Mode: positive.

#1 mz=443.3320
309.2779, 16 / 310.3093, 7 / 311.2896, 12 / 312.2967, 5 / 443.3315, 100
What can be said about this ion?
Tentative composition C23H48NaO6+. This ion alone may not settle the call. Elutes at 8.9 min.

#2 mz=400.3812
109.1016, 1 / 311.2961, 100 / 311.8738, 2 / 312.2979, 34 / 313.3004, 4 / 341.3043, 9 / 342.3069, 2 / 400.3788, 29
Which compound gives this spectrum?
Tentatively 2-hydroxyethyl-dimethyl-(2-octadecanoyloxyethyl)azanium, CCCCCCCCCCCCCCCCCC(=O)OCC[N+](C)(C)CCO or a related isomer (C24H50NO3, [M]+). Elutes at 9.0 min.
Possible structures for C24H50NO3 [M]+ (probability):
- 2-hydroxyethyl-dimethyl-(2-octadecanoyloxyethyl)azanium, CCCCCCCCCCCCCCCCCC(=O)OCC[N+](C)(C)CCO (59%)
- other (41%)
Peaks:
- 311.2961 C20H39O2+ (loss of C4H11NO)
- 341.3043 C21H41O3+ (loss of C3H9N)
- 400.3788 C24H50NO3+ precursor

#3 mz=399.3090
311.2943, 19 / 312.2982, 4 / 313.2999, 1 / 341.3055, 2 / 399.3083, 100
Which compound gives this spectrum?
Tentatively 2-[2-[2-(2-tridecan-7-yloxyethoxy)ethoxy]ethoxy]ethanol, CCCCCCC(CCCCCC)OCCOCCOCCOCCO or a related isomer (C21H44O5, [M+Na]+). Likely class: Organooxygen compounds. This ion alone may not settle the call. Elutes at 9.2 min.
Peaks:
- 311.2943 C20H39O2+ (loss of CH5NaO3)
- 341.3055 C21H41O3+ (loss of H3NaO2)
- 399.3083 C21H44NaO5+ precursor

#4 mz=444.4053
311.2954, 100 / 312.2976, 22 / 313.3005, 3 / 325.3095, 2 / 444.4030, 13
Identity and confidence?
Tentative composition C26H54NO4+. Elutes at 9.4 min.
Possible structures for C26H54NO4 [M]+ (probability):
- CCCCCCCCCCCCCCCCCC(=O)OCC[N+](C)(C)CCOCCO (in silico) (11%)
- other (89%)
Peaks:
- 311.2954 C20H39O2+ (loss of C6H15NO2)
- 444.4030 C26H54NO4+ precursor

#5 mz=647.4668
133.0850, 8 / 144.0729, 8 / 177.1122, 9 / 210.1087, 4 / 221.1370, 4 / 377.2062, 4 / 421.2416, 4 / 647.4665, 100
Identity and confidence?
Ion C33H68NaO10+, likely [M+Na]+ of C33H68O10; structure open. Elutes at 9.9 min.
Possible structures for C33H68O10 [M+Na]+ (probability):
- CCCCCCCCCCCCCCCOCCOCCOCCOCCOCCOCCOCCOCCOCCO (39%)
- CCCCCCCCCCCCCOCCOCCOCCOCCOCCOCCOCCOCCOCCOCC (12%)
- CCCCCCCCCCCCOCC(C)OCC(C)OCC(C)OCCOCCOCCOCCOCCOCCO (5%)
- other (44%)
Peaks:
- 133.0850 C6H13O3+
- 177.1122 C8H17O4+
- 221.1370 C10H21O5+
- 421.2416 C18H38NaO9+
- 647.4665 C33H68NaO10+ precursor

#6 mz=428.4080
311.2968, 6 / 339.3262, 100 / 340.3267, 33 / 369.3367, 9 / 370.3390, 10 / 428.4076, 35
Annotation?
Ion C26H54NO3+, likely [M]+ of C26H54NO3; structure open. Elutes at 9.9 min.
Possible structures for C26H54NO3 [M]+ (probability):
- CCCCCCCCCCCCCCCCCCCC(=O)OCC[N+](C)(C)CCO (in silico) (17%)
- other (83%)
Peaks:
- 311.2968 C20H39O2+ (loss of C6H15NO)
- 339.3262 C22H43O2+ (loss of C4H11NO)
- 369.3367 C23H45O3+ (loss of C3H9N)
- 428.4076 C26H54NO3+ precursor

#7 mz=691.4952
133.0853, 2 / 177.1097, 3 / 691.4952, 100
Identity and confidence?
Tentative composition C35H72NaO11+. This ion alone may not settle the call. Elutes at 9.9 min.

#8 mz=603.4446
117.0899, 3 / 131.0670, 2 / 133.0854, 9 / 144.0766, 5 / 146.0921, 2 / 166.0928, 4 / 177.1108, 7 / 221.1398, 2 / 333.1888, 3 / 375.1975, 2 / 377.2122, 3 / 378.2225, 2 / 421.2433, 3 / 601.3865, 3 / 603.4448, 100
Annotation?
Ion C31H64NaO9+, likely [M+Na]+ of C31H64O9; structure open. Elutes at 10.0 min.
Possible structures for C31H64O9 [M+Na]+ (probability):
- CCCCCCCCCCCCCCCOCCOCCOCCOCCOCCOCCOCCOCCO (28%)
- CCCCCCCCCCCCCOCCOCCOCCOCCOCCOCCOCCOCCOCC (16%)
- CCCCCCCCCCCCOCC(C)OCC(C)OCC(C)OCCOCCOCCOCCOCCO (4%)
- other (52%)
Peaks:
- 117.0899 C6H13O2+
- 333.1888 C14H30NaO7+
- 375.1975 C16H32NaO8+
- 377.2122 C16H34NaO8+
- 421.2433 C18H38NaO9+ (loss of C13H26)
- 603.4448 C31H64NaO9+ precursor

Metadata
Source given for the study: Homo sapiens
Acquired on: maXis
Health: no asthma
Material: child mattress dust
Data set: Mattress Dust
Repository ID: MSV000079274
